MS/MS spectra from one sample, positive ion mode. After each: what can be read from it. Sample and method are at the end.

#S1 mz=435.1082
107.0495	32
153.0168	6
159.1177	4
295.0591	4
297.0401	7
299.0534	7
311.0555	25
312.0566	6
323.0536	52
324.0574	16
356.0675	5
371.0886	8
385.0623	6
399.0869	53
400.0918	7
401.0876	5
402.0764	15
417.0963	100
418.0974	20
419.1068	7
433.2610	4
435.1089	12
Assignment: C24H19O8+; most likely C24H18O8 as [M+H]+. No structure assigned. RT 4.0 min.

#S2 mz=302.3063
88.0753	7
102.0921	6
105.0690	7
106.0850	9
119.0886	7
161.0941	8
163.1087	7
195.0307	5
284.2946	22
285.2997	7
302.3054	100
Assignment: C18H40NO2+; most likely C18H39NO2 as [M+H]+. No structure assigned. RT 5.9 min.

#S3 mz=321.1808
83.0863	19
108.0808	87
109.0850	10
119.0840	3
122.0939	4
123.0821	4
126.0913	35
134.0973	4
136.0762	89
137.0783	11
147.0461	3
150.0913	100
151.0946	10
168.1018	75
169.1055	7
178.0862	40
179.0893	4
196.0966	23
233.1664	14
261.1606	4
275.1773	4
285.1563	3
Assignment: C17H25N2O4+; most likely C17H24N2O4 as [M+H]+. No structure assigned. RT 4.0 min.
Peak formulas, by exact mass: m/z 83.0863 C6H11+; m/z 108.0808 C7H10N+; m/z 126.0913 C7H12NO+; m/z 136.0762 C8H10NO+; m/z 150.0913 C9H12NO+; m/z 168.1018 C9H14NO2+; m/z 178.0862 C10H12NO2+; m/z 196.0966 C10H14NO3+; m/z 233.1664 C14H21N2O+ loss of C3H4O3

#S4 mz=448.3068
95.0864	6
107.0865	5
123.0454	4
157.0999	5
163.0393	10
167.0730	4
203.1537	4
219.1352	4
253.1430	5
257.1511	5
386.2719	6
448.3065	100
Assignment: Ion formula probably C26H42NO5+. This scan alone may not settle the call. RT 4.7 min.
Peak formulas, by exact mass: m/z 95.0864 C7H11+; m/z 107.0865 C8H11+; m/z 163.0393 C9H7O3+; m/z 167.0730 C12H9N+•; m/z 448.3065 C26H42NO5+ precursor

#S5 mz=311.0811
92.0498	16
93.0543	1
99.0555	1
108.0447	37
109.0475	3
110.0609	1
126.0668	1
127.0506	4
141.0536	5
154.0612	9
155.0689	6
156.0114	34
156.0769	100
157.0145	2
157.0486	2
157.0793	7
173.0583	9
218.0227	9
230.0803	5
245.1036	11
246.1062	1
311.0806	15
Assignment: [M+H]+ of C12H14N4O4S, probably Sulfadimethoxine, COc1cc(NS(=O)(=O)c2ccc(N)cc2)nc(OC)n1. Likely class: Benzene and substituted derivatives. RT 3.9 min.
Peak formulas, by exact mass: m/z 92.0498 C6H6N+ (*c1ccc(N)cc1); m/z 108.0447 C6H6NO+; m/z 154.0612 C6H8N3O2+ (*Nc1cc(OC)nc(OC)n1); m/z 156.0114 C6H6NO2S+ (*S(=O)(=O)c1ccc(N)cc1); m/z 156.0769 C6H10N3O2+ (*Nc1cc(OC)nc(OC)n1); m/z 218.0227 C6H8N3O4S+ (*S(=O)(=O)Nc1cc(OC)nc(OC)n1); m/z 245.1036 C12H13N4O2+ loss of H2O2S; m/z 311.0806 C12H15N4O4S+ precursor
Candidates for C12H14N4O4S [M+H]+, with the chance of each: Sulfadimethoxine, COc1cc(NS(=O)(=O)c2ccc(N)cc2)nc(OC)n1: 0.79; sulphamoprine, COc1cc(OC)nc(NS(=O)(=O)c2ccc(N)cc2)n1: 0.09; Sulfadoxine, COc1ncnc(NS(=O)(=O)c2ccc(N)cc2)c1OC: 0.05; other: 0.07

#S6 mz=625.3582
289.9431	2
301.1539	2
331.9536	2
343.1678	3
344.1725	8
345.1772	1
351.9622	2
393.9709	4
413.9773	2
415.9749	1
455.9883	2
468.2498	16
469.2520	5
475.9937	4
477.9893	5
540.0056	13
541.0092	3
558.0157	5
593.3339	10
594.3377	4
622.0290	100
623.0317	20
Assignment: Composition C34H49N4O7+; not identified further. This scan alone may not settle the call. Much of the strong signal is not assigned to this ion. RT 4.2 min.

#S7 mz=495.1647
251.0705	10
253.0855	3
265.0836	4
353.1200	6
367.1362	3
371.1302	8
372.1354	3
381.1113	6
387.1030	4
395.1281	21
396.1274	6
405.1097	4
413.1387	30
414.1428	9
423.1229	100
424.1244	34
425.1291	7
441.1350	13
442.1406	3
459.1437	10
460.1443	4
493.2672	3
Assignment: Ion formula probably C27H27O9+. RT 3.9 min.
Peak formulas, by exact mass: m/z 251.0705 C16H11O3+; m/z 395.1281 C26H19O4+; m/z 413.1387 C26H21O5+ loss of CH6O4; m/z 423.1229 C27H19O5+ loss of H8O4; m/z 441.1350 C27H21O6+ loss of 3 H2O

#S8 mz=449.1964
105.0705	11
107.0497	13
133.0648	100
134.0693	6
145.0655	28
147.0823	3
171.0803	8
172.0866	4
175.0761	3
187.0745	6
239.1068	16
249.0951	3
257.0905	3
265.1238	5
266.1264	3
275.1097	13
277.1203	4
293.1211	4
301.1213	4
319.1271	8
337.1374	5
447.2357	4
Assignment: C27H29O6+; most likely C27H28O6 as [M+H]+. No structure assigned. RT 4.4 min.
Peak formulas, by exact mass: m/z 105.0705 C8H9+; m/z 107.0497 C7H7O+; m/z 133.0648 C9H9O+; m/z 145.0655 C10H9O+; m/z 171.0803 C12H11O+; m/z 239.1068 C16H15O2+; m/z 265.1238 C18H17O2+

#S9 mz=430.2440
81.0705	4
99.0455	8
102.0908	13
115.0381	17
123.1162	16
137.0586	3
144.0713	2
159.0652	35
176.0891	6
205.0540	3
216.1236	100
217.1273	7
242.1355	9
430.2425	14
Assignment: Ion formula probably C21H36NO8+. This scan alone may not settle the call. RT 3.5 min.
Peak formulas, by exact mass: m/z 102.0908 C5H12NO+; m/z 123.1162 C9H15+; m/z 159.0652 C7H11O4+; m/z 216.1236 C10H18NO4+; m/z 430.2425 C21H36NO8+ precursor

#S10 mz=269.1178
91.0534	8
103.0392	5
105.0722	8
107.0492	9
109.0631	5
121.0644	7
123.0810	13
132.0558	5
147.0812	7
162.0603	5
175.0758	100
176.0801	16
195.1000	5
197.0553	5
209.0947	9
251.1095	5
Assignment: C17H17O3+; most likely C17H16O3 as [M+H]+. No structure assigned. This scan alone may not settle the call. RT 4.3 min.
Peak formulas, by exact mass: m/z 103.0392 C4H7O3+; m/z 107.0492 C7H7O+; m/z 121.0644 C8H9O+; m/z 123.0810 C8H11O+; m/z 147.0812 C10H11O+; m/z 175.0758 C11H11O2+ loss of C6H6O
Candidates for C17H18O4 [M+H-H2O]+, with the chance of each: Diphenolic acid, CC(CCC(=O)O)(c1ccc(O)cc1)c1ccc(O)cc1: 0.19; other: 0.81

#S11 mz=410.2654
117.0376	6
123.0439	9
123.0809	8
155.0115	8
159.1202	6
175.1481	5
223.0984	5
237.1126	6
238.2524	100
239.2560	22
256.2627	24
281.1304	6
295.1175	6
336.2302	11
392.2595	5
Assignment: Ion formula probably C19H41NO6P+. This scan alone may not settle the call. RT 5.9 min.

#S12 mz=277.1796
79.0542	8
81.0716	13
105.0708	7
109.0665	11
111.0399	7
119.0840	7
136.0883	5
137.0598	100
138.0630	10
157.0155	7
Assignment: Ion formula probably C17H25O3+. Another ion of the same compound would help confirm this. RT 6.0 min.
Peak formulas, by exact mass: m/z 79.0542 C6H7+; m/z 105.0708 C8H9+

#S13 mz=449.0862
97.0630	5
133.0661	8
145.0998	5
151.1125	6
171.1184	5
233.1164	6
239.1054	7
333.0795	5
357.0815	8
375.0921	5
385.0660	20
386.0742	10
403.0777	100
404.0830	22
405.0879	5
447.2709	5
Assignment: Ion formula probably C24H17O9+. This scan alone may not settle the call. RT 4.1 min.

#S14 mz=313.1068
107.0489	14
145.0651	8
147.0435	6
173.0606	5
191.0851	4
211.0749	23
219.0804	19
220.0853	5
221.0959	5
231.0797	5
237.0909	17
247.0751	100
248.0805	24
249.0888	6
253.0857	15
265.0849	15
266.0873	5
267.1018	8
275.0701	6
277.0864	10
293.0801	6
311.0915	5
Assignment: C18H17O5+; most likely C18H16O5 as [M+H]+. No structure assigned. RT 3.5 min.
Peak formulas, by exact mass: m/z 107.0489 C7H7O+; m/z 145.0651 C10H9O+; m/z 173.0606 C11H9O2+; m/z 191.0851 C15H11+; m/z 219.0804 C16H11O+ loss of C2H6O4; m/z 221.0959 C16H13O+ loss of C2H4O4; m/z 237.0909 C16H13O2+ loss of C2H4O3; m/z 247.0751 C17H11O2+ loss of CH6O3; m/z 253.0857 C16H13O3+ loss of C2H4O2; m/z 267.1018 C17H15O3+ loss of CH2O2; m/z 277.0864 C18H13O3+ loss of 2 H2O

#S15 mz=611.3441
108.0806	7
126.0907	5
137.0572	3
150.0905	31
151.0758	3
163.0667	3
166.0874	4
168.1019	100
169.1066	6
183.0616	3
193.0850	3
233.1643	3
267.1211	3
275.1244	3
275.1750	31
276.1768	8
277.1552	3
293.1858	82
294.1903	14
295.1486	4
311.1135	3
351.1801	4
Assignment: C33H47N4O7+; most likely C33H46N4O7 as [M+H]+. No structure assigned. Likely class: Tetrapyrroles and derivatives. This scan alone may not settle the call. RT 4.8 min.
Peak formulas, by exact mass: m/z 108.0806 C7H10N+; m/z 150.0905 C7H10N4+•; m/z 168.1019 C9H14NO2+

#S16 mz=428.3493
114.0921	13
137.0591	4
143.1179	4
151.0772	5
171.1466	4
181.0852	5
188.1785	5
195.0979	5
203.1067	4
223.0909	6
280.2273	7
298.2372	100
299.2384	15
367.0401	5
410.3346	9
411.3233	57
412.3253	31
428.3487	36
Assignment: C23H46N3O4+; most likely C23H45N3O4 as [M+H]+. No structure assigned. RT 4.3 min.

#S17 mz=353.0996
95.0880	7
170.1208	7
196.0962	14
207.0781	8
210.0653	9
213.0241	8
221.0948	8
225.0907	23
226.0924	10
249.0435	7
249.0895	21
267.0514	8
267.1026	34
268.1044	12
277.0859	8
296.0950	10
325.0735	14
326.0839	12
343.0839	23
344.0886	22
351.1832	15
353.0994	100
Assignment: Ion formula probably C18H18NaO6+. This scan alone may not settle the call. RT 3.7 min.

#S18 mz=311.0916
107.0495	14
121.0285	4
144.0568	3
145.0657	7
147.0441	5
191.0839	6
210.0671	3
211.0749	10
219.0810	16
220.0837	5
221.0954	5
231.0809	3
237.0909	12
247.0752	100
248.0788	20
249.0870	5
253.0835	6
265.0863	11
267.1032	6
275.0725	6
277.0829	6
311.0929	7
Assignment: C18H15O5+; most likely C18H14O5 as [M+H]+. No structure assigned. RT 3.5 min.
Peak formulas, by exact mass: m/z 107.0495 C7H7O+; m/z 121.0285 C7H5O2+; m/z 145.0657 C10H9O+; m/z 147.0441 C9H7O2+; m/z 219.0810 C16H11O+ loss of C2H4O4; m/z 237.0909 C16H13O2+ loss of C2H2O3; m/z 247.0752 C17H11O2+ loss of CH2O2 + H2O; m/z 265.0863 C17H13O3+ loss of CH2O2; m/z 267.1032 C17H15O3+ loss of CO2; m/z 311.0929 C18H15O5+ precursor

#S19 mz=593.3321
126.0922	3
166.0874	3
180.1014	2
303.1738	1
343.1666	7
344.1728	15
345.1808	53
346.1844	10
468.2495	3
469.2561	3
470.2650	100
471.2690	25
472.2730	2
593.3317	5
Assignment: C33H45N4O6+; most likely C33H44N4O6 as [M+H]+. No structure assigned. RT 4.2 min.

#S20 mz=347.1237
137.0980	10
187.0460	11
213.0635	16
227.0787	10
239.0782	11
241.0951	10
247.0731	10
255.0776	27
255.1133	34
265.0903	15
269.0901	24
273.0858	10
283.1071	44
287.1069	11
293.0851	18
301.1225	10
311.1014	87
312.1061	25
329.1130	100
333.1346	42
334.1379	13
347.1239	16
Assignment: Composition C17H19N2O6+; not identified further. This scan alone may not settle the call. RT 3.4 min.

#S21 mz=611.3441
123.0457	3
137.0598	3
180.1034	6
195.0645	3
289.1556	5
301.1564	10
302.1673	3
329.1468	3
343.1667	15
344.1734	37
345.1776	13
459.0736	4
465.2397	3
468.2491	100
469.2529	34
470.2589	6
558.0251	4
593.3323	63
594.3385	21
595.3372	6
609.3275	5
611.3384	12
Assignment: C33H47N4O7+; most likely C33H46N4O7 as [M+H]+. No structure assigned. RT 4.0 min.

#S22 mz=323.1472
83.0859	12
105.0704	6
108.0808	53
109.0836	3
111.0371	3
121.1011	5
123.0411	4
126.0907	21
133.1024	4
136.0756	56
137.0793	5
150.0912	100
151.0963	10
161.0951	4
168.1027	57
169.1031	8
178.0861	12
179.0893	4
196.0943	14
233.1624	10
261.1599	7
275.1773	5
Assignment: Fragments with one fitting formula: 168.1027 C9H14NO2+, 121.1011 C9H13+, 108.0808 C7H10N+, 105.0704 C8H9+, 83.0859 C6H11+. RT 3.9 min.

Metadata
Source: Ceratotherium simum simum
Mass spectrometer: maXis
Preparation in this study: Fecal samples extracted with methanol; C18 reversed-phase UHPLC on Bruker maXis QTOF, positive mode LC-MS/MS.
Material: feces
Method: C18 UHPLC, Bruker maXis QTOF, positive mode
Extract: methanol
Study: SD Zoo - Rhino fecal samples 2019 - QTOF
